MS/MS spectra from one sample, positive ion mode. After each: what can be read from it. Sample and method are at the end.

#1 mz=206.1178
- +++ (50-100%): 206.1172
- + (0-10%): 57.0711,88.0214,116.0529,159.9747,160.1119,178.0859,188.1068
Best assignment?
Ion formula probably C12H16NO2+. tR 58 s.

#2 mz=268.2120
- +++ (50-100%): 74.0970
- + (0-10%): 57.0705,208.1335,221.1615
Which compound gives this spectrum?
Ion formula probably C12H30NO5+. Confidence 0.58. tR 61 s.

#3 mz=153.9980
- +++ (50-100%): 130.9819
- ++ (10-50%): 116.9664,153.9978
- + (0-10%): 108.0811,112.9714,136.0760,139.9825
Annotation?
Reads as inorganic or metal-containing ion. Confidence 0.80. tR 62 s.

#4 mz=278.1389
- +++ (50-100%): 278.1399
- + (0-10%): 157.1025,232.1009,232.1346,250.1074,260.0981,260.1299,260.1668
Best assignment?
Ion formula probably C15H20NO4+. The call may need more than this one scan. tR 62 s.

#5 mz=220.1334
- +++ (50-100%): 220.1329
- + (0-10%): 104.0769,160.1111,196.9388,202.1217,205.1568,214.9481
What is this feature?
Composition C13H18NO2+; not identified further. A better scan would help confirm this. tR 63 s.

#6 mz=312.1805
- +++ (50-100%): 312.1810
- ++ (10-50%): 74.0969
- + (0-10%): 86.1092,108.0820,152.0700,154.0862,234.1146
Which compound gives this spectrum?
Ion formula probably C16H26NO5+. A better scan would help confirm this. Confidence 0.80. tR 63 s.

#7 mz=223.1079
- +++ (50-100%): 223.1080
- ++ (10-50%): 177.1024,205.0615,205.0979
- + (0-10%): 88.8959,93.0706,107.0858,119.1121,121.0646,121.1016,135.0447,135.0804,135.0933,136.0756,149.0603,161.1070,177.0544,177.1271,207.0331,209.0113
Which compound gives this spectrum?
C11H15N2O3+; most likely C11H14N2O3 as [M+H]+. No structure assigned. Confidence 0.87. tR 63 s.

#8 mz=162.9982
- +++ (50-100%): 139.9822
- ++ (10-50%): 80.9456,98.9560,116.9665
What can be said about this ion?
Reads as inorganic or metal-containing ion. Confidence 0.80. tR 64 s.

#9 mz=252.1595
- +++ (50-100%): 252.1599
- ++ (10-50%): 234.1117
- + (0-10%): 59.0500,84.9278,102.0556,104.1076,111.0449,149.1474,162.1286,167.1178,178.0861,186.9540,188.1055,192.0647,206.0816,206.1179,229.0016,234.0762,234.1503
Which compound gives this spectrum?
Ion formula probably C14H22NO3+. tR 66 s.

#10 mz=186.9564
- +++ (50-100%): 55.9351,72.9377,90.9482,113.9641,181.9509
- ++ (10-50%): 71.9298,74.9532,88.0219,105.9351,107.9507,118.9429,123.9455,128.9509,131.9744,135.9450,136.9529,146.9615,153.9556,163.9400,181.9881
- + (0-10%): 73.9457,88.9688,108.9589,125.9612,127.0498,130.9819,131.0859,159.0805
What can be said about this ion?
Reads as inorganic or metal-containing ion. Confidence 0.80. tR 67 s.

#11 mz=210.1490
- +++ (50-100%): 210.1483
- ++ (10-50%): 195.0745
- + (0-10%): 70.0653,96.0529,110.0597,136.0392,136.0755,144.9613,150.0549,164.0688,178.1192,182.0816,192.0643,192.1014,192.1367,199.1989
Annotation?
Composition C12H20NO2+; not identified further. A better scan would help confirm this. tR 69 s.

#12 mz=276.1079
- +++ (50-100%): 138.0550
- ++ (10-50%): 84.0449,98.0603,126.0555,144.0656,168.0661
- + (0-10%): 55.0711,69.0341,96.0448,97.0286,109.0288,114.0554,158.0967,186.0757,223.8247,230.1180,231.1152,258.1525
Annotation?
[M+H-H2O]+ of C11H19NO8, probably N-Acetylmuramic Acid, CC(=O)NC1C(O)OC(CO)C(O)C1OC(C)C(=O)O. Likely class: Organooxygen compounds. Confidence 0.76. tR 71 s.
Structure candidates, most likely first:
  N-Acetylmuramic Acid, CC(=O)NC1C(O)OC(CO)C(O)C1OC(C)C(=O)O as [M+H-H2O]+, p=0.76
  CC(O)=NC1C2OCC(O2)C(O)C1OC(C)C(=O)O as [M+H]+, p=0.13
  other, p=0.11

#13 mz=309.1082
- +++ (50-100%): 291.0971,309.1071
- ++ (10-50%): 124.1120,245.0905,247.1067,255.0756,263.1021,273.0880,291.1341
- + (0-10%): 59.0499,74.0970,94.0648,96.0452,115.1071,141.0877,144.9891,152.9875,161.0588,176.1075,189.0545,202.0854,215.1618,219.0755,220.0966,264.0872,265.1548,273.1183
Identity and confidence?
C14H17N2O6+; most likely C14H16N2O6 as [M+H]+. No structure assigned. tR 71 s.

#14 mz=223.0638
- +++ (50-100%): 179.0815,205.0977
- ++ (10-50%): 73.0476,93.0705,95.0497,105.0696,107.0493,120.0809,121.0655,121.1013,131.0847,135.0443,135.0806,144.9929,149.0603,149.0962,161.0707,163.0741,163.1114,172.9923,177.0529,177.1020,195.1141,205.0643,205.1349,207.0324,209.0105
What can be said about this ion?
Fragments with one fitting formula: 135.0806 C9H11O+, 121.0655 C8H9O+, 120.0809 C8H10N+, 107.0493 C7H7O+, 95.0497 C6H7O+, 93.0705 C7H9+. tR 72 s.

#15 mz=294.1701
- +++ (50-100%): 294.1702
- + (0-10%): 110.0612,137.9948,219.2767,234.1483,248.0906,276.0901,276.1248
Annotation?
Ion formula probably C16H24NO4+. A better scan would help confirm this. tR 72 s.

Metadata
Source given for the study: environmental samples
Acquired on: Q Exactive HF
Preparation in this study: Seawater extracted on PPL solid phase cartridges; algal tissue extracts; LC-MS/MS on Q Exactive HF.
Sample: water position: Benthos; material: seawater dissolved organic matter; setting: kelp forest site 2; extract: PPL solid phase extraction
Data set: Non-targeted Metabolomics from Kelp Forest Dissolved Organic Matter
